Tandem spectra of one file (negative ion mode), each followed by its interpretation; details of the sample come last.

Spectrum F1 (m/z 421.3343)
strong (>30%): 377.344 [C25H45O2-] 421.335 [C26H45O4- (precursor)] 378.349 362.314
medium (5-30%): 337.309 [C22H41O2-] 333.312 379.322 [C24H43O3-] 379.347 380.315 309.320 359.324 126.024 321.282 [C21H37O2-] 338.315 379.301 375.329 [C25H43O2-]
weak (<5%): 380.453 363.317 320.891 211.199 125.036 125.024 293.270 293.294 310.333 205.161
Result: Tentative composition C26H45O4-. Estimated probability 0.54. tR 165 s. Energy setting: 20.

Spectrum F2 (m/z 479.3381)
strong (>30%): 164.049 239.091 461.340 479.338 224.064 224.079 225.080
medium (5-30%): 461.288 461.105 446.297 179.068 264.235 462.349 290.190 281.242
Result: The ion is C28H47O6-. A better scan would help confirm this. tR 165 s. Energy setting: 20.

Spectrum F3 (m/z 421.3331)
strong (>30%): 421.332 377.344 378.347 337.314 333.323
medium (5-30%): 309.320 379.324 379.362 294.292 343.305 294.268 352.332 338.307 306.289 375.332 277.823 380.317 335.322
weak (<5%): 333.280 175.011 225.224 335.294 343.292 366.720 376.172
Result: Tentative composition C26H45O4-. A better scan would help confirm this. tR 166 s. Energy setting: 20.

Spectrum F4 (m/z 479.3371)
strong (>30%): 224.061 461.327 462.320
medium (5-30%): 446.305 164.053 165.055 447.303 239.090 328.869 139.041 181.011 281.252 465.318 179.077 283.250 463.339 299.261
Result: The ion is C28H47O6-. A better scan would help confirm this. tR 166 s. Energy setting: 20.

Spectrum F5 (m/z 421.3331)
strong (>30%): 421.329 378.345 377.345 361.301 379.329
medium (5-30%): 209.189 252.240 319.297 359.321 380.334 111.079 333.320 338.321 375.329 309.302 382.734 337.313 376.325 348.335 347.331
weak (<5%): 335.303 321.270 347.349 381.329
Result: Tentative composition C26H45O4-. A better scan would help confirm this. Some main peaks are unassigned, so the spectrum may be mixed. tR 166 s. Energy setting: 20.

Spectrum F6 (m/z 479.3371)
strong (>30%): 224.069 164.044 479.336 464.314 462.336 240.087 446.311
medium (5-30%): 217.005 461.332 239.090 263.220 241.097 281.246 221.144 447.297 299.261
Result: The ion is C28H47O6-. A better scan would help confirm this. tR 166 s. Energy setting: 20.

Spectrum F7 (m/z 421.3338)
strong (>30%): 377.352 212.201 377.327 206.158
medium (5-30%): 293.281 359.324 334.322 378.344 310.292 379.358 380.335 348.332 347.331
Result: Tentative composition C26H45O4-. A better scan would help confirm this. Some main peaks are unassigned, so the spectrum may be mixed. tR 167 s. Energy setting: 20.

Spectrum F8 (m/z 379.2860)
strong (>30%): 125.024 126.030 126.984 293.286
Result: Tentative composition C23H39O4-. tR 170 s. Energy setting: 20.

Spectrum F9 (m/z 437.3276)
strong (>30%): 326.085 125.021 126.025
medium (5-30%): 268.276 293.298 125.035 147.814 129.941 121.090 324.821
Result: Tentative composition C26H45O5-. This ion alone may not settle the call. Some main peaks are unassigned, so the spectrum may be mixed. tR 175 s. Energy setting: 20.

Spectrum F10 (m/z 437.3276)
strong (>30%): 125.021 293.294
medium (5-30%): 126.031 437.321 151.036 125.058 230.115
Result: Tentative composition C26H45O5-. This ion alone may not settle the call. Some main peaks are unassigned, so the spectrum may be mixed. tR 175 s. Energy setting: 20.

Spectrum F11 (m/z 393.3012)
strong (>30%): 125.024 [C6H5O3-]
medium (5-30%): 393.302 [C24H41O4- (precursor)] 349.322 307.265 [C20H35O2-] 308.310 381.763 267.288 294.700
Result: Tentative composition C24H41O4-. A better scan would help confirm this. Estimated probability 0.82. tR 181 s. Energy setting: 20.

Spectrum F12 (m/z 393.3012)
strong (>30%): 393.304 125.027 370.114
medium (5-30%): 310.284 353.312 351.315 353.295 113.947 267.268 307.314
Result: Tentative composition C24H41O4-. A better scan would help confirm this. Some main peaks are unassigned, so the spectrum may be mixed. tR 181 s. Energy setting: 20.

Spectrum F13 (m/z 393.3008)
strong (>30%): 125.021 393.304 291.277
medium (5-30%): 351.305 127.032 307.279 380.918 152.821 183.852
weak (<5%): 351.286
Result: Tentative composition C24H41O4-. A better scan would help confirm this. Some main peaks are unassigned, so the spectrum may be mixed. tR 181 s. Energy setting: 20.

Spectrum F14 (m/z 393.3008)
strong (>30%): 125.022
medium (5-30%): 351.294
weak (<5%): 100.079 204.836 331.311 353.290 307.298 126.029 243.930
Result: Tentative composition C24H41O4-. A better scan would help confirm this. Some main peaks are unassigned, so the spectrum may be mixed. tR 181 s. Energy setting: 20.

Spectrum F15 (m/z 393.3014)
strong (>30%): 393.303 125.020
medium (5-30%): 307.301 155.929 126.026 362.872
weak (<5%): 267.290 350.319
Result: Tentative composition C24H41O4-. A better scan would help confirm this. tR 183 s. Energy setting: 20.

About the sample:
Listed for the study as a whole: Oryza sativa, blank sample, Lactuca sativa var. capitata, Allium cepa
Mass spectrometer: Waters Xevo G2 Q-Tof
Sample metadata: tissue: leaf, stem; organism: Helianthus annuus; cultivar: Good smile; growth med: soil (promix and vermiculite)
Title: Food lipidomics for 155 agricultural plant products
